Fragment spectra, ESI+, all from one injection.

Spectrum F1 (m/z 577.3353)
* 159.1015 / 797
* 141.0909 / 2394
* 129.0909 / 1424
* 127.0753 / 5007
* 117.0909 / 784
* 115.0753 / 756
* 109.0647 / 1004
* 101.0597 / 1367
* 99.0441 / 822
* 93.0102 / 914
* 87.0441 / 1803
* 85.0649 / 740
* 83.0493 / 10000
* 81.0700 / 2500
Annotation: Low-mass fragments fit 159.1015 C8H15O3+, 141.0909 C8H13O2+, 129.0909 C7H13O2+, 127.0753 C7H11O2+, 117.0909 C6H13O2+, 115.0753 C6H11O2+, 109.0647 C7H9O+, 101.0597 C5H9O2+, 99.0441 C5H7O2+, 87.0441 C4H7O2+, 85.0649 C5H9O+, 83.0493 C5H7O+, 81.0700 C6H9+. Ranked ion formulas (unconfirmed): C25H54O12P+, score 0.17; C30H50NaO9+, score 0.16. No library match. Elutes at 7.5 min.

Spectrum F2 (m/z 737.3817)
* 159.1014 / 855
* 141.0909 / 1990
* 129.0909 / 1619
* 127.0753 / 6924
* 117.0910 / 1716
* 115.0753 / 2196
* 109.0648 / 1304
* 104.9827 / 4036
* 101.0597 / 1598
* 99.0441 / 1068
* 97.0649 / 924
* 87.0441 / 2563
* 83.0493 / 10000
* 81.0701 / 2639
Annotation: Low-mass fragments fit 159.1014 C8H15O3+, 141.0909 C8H13O2+, 129.0909 C7H13O2+, 127.0753 C7H11O2+, 117.0910 C6H13O2+, 115.0753 C6H11O2+, 109.0648 C7H9O+, 101.0597 C5H9O2+, 99.0441 C5H7O2+, 97.0649 C6H9O+, 87.0441 C4H7O2+, 83.0493 C5H7O+, 81.0701 C6H9+. No confident formula. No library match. Elutes at 7.6 min.

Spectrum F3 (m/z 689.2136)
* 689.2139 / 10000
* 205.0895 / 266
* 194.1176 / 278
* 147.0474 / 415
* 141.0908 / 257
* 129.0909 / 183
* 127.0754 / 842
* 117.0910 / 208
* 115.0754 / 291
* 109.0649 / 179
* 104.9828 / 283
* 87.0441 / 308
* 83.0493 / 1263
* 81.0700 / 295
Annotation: Low-mass fragments fit 141.0908 C8H13O2+, 129.0909 C7H13O2+, 127.0754 C7H11O2+, 117.0910 C6H13O2+, 115.0754 C6H11O2+, 109.0649 C7H9O+, 87.0441 C4H7O2+, 83.0493 C5H7O+, 81.0700 C6H9+. No confident formula. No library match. Elutes at 7.7 min.

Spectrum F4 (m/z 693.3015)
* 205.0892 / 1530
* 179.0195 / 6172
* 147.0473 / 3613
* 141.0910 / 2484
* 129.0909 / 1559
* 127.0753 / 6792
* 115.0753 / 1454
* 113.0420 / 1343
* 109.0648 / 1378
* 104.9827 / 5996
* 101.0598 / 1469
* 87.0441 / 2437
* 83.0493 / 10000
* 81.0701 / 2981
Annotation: Low-mass fragments fit 141.0910 C8H13O2+, 129.0909 C7H13O2+, 127.0753 C7H11O2+, 115.0753 C6H11O2+, 109.0648 C7H9O+, 101.0598 C5H9O2+, 87.0441 C4H7O2+, 83.0493 C5H7O+, 81.0701 C6H9+. No confident formula. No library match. Elutes at 7.7 min.

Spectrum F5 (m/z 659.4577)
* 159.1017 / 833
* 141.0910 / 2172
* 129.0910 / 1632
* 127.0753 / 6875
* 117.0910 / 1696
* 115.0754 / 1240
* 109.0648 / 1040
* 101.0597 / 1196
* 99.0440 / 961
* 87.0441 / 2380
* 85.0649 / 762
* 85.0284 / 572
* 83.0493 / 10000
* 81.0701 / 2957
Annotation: Tentative composition C32H67O13+. Elutes at 7.9 min.
Peaks: 159.1017: C8H15O3+; 141.0910: C8H13O2+; 129.0910: C7H13O2+; 127.0753: C7H11O2+; 117.0910: C6H13O2+; 115.0754: C6H11O2+; 109.0648: C7H9O+; 101.0597: C5H9O2+; 99.0440: C5H7O2+; 87.0441: C4H7O2+; 85.0649: C5H9O+; 85.0284: C4H5O2+; 83.0493: C5H7O+; 81.0701: C6H9+

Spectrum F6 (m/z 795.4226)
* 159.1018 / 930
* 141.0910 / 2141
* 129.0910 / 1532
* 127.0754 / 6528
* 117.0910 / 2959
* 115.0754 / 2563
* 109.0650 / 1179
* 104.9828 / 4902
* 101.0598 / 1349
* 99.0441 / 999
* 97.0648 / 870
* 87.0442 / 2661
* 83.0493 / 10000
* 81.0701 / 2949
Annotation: Low-mass fragments fit 159.1018 C8H15O3+, 141.0910 C8H13O2+, 129.0910 C7H13O2+, 127.0754 C7H11O2+, 117.0910 C6H13O2+, 115.0754 C6H11O2+, 109.0650 C7H9O+, 101.0598 C5H9O2+, 99.0441 C5H7O2+, 97.0648 C6H9O+, 87.0442 C4H7O2+, 83.0493 C5H7O+, 81.0701 C6H9+. No confident formula. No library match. Elutes at 8.0 min.

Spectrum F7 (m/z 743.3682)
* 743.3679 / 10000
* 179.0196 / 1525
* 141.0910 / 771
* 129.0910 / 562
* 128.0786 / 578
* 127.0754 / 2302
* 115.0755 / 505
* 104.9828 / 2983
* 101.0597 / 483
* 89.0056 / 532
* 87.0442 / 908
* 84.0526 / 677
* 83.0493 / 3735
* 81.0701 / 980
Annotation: Low-mass fragments fit 141.0910 C8H13O2+, 129.0910 C7H13O2+, 127.0754 C7H11O2+, 115.0755 C6H11O2+, 101.0597 C5H9O2+, 87.0442 C4H7O2+, 83.0493 C5H7O+, 81.0701 C6H9+. Ranked ion formulas (unconfirmed): C42H55N4O4S2+, score 0.11. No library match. Elutes at 8.2 min.

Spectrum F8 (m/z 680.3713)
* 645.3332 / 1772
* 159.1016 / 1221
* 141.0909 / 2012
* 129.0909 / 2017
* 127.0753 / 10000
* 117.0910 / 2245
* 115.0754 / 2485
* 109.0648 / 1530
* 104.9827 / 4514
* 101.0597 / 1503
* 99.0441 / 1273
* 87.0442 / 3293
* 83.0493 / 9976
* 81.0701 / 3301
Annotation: Losses from the precursor: H2O + NH3 to 645.3332. Low-mass fragments fit 159.1016 C8H15O3+, 141.0909 C8H13O2+, 129.0909 C7H13O2+, 127.0753 C7H11O2+, 117.0910 C6H13O2+, 115.0754 C6H11O2+, 109.0648 C7H9O+, 101.0597 C5H9O2+, 99.0441 C5H7O2+, 87.0442 C4H7O2+, 83.0493 C5H7O+, 81.0701 C6H9+. No confident formula. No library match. Elutes at 8.3 min.

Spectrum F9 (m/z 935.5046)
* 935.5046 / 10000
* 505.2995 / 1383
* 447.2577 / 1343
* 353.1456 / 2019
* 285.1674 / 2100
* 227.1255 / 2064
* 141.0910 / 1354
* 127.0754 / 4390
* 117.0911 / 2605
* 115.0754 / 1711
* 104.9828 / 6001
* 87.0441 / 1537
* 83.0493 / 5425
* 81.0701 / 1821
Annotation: Low-mass fragments fit 141.0910 C8H13O2+, 127.0754 C7H11O2+, 117.0911 C6H13O2+, 115.0754 C6H11O2+, 87.0441 C4H7O2+, 83.0493 C5H7O+, 81.0701 C6H9+. No confident formula. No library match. Elutes at 8.5 min.

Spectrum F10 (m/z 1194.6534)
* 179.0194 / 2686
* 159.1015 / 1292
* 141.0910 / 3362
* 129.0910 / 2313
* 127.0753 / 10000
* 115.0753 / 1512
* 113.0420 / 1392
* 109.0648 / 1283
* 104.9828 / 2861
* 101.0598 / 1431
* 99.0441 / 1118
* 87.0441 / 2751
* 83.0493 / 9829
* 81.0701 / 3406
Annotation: Low-mass fragments fit 159.1015 C8H15O3+, 141.0910 C8H13O2+, 129.0910 C7H13O2+, 127.0753 C7H11O2+, 115.0753 C6H11O2+, 109.0648 C7H9O+, 101.0598 C5H9O2+, 99.0441 C5H7O2+, 87.0441 C4H7O2+, 83.0493 C5H7O+, 81.0701 C6H9+. No confident formula. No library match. Elutes at 8.7 min.

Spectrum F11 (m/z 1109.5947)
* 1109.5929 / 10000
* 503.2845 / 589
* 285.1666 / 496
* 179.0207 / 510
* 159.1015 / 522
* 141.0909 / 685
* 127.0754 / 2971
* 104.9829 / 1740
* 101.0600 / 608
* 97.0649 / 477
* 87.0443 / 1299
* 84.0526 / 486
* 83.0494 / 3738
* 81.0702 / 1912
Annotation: Low-mass fragments fit 159.1015 C8H15O3+, 141.0909 C8H13O2+, 127.0754 C7H11O2+, 101.0600 C5H9O2+, 97.0649 C6H9O+, 87.0443 C4H7O2+, 83.0494 C5H7O+, 81.0702 C6H9+. No confident formula. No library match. Elutes at 8.8 min.

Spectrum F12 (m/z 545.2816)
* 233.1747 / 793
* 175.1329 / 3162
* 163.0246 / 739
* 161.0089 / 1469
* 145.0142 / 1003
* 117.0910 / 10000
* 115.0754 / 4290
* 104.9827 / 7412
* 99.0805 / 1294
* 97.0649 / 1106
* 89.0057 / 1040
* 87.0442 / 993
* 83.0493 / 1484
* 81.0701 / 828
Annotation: Low-mass fragments fit 117.0910 C6H13O2+, 115.0754 C6H11O2+, 99.0805 C6H11O+, 97.0649 C6H9O+, 87.0442 C4H7O2+, 83.0493 C5H7O+, 81.0701 C6H9+. Ranked ion formulas (unconfirmed): C24H49O9S2+, score 0.15. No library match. Elutes at 9.0 min.

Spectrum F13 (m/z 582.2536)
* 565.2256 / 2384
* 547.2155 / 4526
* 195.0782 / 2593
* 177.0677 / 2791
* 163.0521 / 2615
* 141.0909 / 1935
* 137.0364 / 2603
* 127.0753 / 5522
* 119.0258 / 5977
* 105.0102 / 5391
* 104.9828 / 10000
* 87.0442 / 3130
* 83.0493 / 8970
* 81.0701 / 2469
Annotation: Losses from the precursor: NH3 to 565.2256, H2O + NH3 to 547.2155. Low-mass fragments fit 141.0909 C8H13O2+, 127.0753 C7H11O2+, 87.0442 C4H7O2+, 83.0493 C5H7O+, 81.0701 C6H9+. No confident formula. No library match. Elutes at 9.0 min.

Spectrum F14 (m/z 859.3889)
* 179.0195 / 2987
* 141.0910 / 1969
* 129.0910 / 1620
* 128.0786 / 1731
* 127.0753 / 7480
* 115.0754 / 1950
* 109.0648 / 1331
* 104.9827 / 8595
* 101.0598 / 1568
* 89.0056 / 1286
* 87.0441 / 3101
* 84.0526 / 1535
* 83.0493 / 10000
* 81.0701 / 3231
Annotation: Low-mass fragments fit 141.0910 C8H13O2+, 129.0910 C7H13O2+, 127.0753 C7H11O2+, 115.0754 C6H11O2+, 109.0648 C7H9O+, 101.0598 C5H9O2+, 87.0441 C4H7O2+, 83.0493 C5H7O+, 81.0701 C6H9+. No confident formula. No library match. Elutes at 9.5 min.

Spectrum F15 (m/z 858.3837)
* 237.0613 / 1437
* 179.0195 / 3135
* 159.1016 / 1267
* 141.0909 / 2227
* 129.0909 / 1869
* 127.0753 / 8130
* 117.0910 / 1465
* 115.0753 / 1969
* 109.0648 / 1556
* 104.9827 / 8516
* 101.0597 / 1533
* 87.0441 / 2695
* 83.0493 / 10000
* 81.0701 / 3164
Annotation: Low-mass fragments fit 159.1016 C8H15O3+, 141.0909 C8H13O2+, 129.0909 C7H13O2+, 127.0753 C7H11O2+, 117.0910 C6H13O2+, 115.0753 C6H11O2+, 109.0648 C7H9O+, 101.0597 C5H9O2+, 87.0441 C4H7O2+, 83.0493 C5H7O+, 81.0701 C6H9+. No confident formula. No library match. Elutes at 9.5 min.

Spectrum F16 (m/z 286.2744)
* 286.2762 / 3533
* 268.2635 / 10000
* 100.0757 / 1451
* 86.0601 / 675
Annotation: Likely formula C17H35NO2 ([M+H]+, ion C17H36NO2+). Elutes at 9.6 min.
Peaks: 286.2762: C17H36NO2+ (precursor); 268.2635: C17H34NO+; 100.0757: C5H10NO+; 86.0601: C4H8NO+

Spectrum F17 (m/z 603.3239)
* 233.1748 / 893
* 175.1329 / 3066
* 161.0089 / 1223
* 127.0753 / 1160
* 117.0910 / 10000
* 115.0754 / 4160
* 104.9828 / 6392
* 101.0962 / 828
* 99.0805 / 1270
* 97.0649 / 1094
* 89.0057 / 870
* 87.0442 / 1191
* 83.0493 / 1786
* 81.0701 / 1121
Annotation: Low-mass fragments fit 127.0753 C7H11O2+, 117.0910 C6H13O2+, 115.0754 C6H11O2+, 101.0962 C6H13O+, 99.0805 C6H11O+, 97.0649 C6H9O+, 87.0442 C4H7O2+, 83.0493 C5H7O+, 81.0701 C6H9+. Ranked ion formulas (unconfirmed): C27H55O10S2+, score 0.10. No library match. Elutes at 9.6 min.

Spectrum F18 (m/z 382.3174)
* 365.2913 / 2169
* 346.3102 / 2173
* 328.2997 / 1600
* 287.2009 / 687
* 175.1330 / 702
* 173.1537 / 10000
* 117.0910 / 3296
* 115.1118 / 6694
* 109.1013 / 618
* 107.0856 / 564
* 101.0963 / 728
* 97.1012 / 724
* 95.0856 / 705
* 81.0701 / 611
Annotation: Losses from the precursor: NH3 to 365.2913. Low-mass fragments fit 173.1537 C10H21O2+, 117.0910 C6H13O2+, 115.1118 C7H15O+, 109.1013 C8H13+, 107.0856 C8H11+, 101.0963 C6H13O+, 97.1012 C7H13+, 95.0856 C7H11+, 81.0701 C6H9+. No confident formula. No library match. Elutes at 9.7 min.

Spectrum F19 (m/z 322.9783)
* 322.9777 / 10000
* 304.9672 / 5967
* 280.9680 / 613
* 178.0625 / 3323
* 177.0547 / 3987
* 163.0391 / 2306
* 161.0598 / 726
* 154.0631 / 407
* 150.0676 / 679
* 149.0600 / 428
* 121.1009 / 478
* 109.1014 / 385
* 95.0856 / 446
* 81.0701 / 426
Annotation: Losses from the precursor: H2O to 304.9672, C2H2O to 280.9680. Low-mass fragments fit 121.1009 C9H13+, 109.1014 C8H13+, 95.0856 C7H11+, 81.0701 C6H9+. No confident formula. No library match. Elutes at 9.8 min.

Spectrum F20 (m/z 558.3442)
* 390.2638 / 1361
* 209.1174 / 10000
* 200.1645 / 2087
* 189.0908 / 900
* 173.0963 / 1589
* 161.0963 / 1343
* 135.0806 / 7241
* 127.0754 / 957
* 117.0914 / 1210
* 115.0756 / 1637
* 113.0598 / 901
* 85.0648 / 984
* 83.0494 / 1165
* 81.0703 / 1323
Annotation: Likely formula C32H47NO7 ([M+H]+, ion C32H48NO7+). Elutes at 9.9 min.
Peaks: 390.2638: C23H36NO4+; 209.1174: C12H17O3+; 200.1645: C11H22NO2+; 189.0908: C12H13O2+; 173.0963: C12H13O+; 161.0963: C11H13O+; 135.0806: C9H11O+; 127.0754: C7H11O2+; 117.0914: C6H13O2+; 115.0756: C6H11O2+; 113.0598: C6H9O2+; 85.0648: C5H9O+; 83.0494: C5H7O+; 81.0703: C6H9+

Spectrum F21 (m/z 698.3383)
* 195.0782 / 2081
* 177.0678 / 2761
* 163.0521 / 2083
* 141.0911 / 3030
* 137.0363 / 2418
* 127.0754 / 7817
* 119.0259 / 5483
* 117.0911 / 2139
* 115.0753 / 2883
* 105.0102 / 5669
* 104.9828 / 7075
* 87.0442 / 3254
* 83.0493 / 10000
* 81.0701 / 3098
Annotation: Low-mass fragments fit 141.0911 C8H13O2+, 127.0754 C7H11O2+, 117.0911 C6H13O2+, 115.0753 C6H11O2+, 87.0442 C4H7O2+, 83.0493 C5H7O+, 81.0701 C6H9+. No confident formula. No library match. Elutes at 9.9 min.

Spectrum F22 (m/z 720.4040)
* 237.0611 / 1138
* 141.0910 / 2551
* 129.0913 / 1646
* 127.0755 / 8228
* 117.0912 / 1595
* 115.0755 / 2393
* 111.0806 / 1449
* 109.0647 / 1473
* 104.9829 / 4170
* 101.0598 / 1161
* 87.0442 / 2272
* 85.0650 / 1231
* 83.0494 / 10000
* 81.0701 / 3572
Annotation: Low-mass fragments fit 141.0910 C8H13O2+, 129.0913 C7H13O2+, 127.0755 C7H11O2+, 117.0912 C6H13O2+, 115.0755 C6H11O2+, 111.0806 C7H11O+, 109.0647 C7H9O+, 101.0598 C5H9O2+, 87.0442 C4H7O2+, 85.0650 C5H9O+, 83.0494 C5H7O+, 81.0701 C6H9+. No confident formula. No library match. Elutes at 9.9 min.

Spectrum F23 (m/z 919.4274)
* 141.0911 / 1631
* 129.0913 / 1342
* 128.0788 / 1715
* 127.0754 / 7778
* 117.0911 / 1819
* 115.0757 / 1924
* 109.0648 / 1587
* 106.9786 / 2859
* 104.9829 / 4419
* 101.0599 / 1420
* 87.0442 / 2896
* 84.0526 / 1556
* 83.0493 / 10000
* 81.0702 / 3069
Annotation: Low-mass fragments fit 141.0911 C8H13O2+, 129.0913 C7H13O2+, 127.0754 C7H11O2+, 117.0911 C6H13O2+, 115.0757 C6H11O2+, 109.0648 C7H9O+, 101.0599 C5H9O2+, 87.0442 C4H7O2+, 83.0493 C5H7O+, 81.0702 C6H9+. No confident formula. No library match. Elutes at 9.9 min.

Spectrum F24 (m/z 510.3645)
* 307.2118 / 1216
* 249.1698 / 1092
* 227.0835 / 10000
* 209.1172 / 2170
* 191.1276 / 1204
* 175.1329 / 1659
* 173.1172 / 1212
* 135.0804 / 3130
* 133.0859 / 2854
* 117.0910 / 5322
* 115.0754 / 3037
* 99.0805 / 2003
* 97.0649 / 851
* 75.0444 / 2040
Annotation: Likely formula C25H48O9 ([M+NH4]+, ion C25H52NO9+). Elutes at 10.0 min.
Peaks: 307.2118: C15H31O6+; 249.1698: C12H25O5+; 209.1172: C12H17O3+; 191.1276: C9H19O4+; 175.1329: C9H19O3+; 173.1172: C9H17O3+; 135.0804: C9H11O+; 133.0859: C6H13O3+; 117.0910: C6H13O2+; 115.0754: C6H11O2+; 99.0805: C6H11O+; 97.0649: C6H9O+; 75.0444: C3H7O2+

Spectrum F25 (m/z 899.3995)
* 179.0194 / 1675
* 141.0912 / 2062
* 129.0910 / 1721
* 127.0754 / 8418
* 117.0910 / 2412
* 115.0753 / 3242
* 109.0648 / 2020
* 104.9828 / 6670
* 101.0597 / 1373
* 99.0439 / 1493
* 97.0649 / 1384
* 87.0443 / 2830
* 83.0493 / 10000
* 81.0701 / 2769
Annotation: Low-mass fragments fit 141.0912 C8H13O2+, 129.0910 C7H13O2+, 127.0754 C7H11O2+, 117.0910 C6H13O2+, 115.0753 C6H11O2+, 109.0648 C7H9O+, 101.0597 C5H9O2+, 99.0439 C5H7O2+, 97.0649 C6H9O+, 87.0443 C4H7O2+, 83.0493 C5H7O+, 81.0701 C6H9+. No confident formula. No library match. Elutes at 10.0 min.

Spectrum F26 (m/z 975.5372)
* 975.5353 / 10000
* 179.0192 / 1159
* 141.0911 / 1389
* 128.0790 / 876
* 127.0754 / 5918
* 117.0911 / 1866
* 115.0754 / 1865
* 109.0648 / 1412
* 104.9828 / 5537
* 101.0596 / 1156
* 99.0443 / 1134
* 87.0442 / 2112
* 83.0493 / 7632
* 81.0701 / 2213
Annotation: Low-mass fragments fit 141.0911 C8H13O2+, 127.0754 C7H11O2+, 117.0911 C6H13O2+, 115.0754 C6H11O2+, 109.0648 C7H9O+, 101.0596 C5H9O2+, 99.0443 C5H7O2+, 87.0442 C4H7O2+, 83.0493 C5H7O+, 81.0701 C6H9+. No confident formula. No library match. Elutes at 10.1 min.

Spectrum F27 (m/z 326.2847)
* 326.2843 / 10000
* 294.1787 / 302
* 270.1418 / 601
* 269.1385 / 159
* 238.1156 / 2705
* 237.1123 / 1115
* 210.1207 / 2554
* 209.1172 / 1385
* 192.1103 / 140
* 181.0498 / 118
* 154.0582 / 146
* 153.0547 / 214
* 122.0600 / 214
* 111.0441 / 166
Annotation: Low-mass fragments fit 122.0600 C7H8NO+, 111.0441 C6H7O2+. No confident formula. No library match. Elutes at 10.1 min.

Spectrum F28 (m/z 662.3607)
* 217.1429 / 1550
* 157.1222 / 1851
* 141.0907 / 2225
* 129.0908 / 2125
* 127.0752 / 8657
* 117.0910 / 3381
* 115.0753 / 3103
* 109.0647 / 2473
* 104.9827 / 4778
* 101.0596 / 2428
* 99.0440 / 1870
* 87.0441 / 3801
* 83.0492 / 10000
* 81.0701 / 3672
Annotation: Low-mass fragments fit 157.1222 C9H17O2+, 141.0907 C8H13O2+, 129.0908 C7H13O2+, 127.0752 C7H11O2+, 117.0910 C6H13O2+, 115.0753 C6H11O2+, 109.0647 C7H9O+, 101.0596 C5H9O2+, 99.0440 C5H7O2+, 87.0441 C4H7O2+, 83.0492 C5H7O+, 81.0701 C6H9+. No confident formula. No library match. Elutes at 10.2 min.

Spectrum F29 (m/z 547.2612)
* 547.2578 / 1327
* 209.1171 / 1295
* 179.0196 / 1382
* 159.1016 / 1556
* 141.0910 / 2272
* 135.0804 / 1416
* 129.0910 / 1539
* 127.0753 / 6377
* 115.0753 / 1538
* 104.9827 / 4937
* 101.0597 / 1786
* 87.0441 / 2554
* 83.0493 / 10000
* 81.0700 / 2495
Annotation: Low-mass fragments fit 159.1016 C8H15O3+, 141.0910 C8H13O2+, 135.0804 C9H11O+, 129.0910 C7H13O2+, 127.0753 C7H11O2+, 115.0753 C6H11O2+, 101.0597 C5H9O2+, 87.0441 C4H7O2+, 83.0493 C5H7O+, 81.0700 C6H9+. No confident formula. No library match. Elutes at 10.2 min.

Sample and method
Source given for the study: environmental samples
Acquired on: Q Exactive
Preparation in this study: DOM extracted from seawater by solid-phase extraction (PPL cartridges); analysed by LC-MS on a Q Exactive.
Sample metadata: setting: coral reef; method: Q Exactive LC-MS; extract: solid-phase extraction (PPL); material: coral reef seawater dissolved organic matter
Title: DOM - Curacao Coral Reef
Keywords: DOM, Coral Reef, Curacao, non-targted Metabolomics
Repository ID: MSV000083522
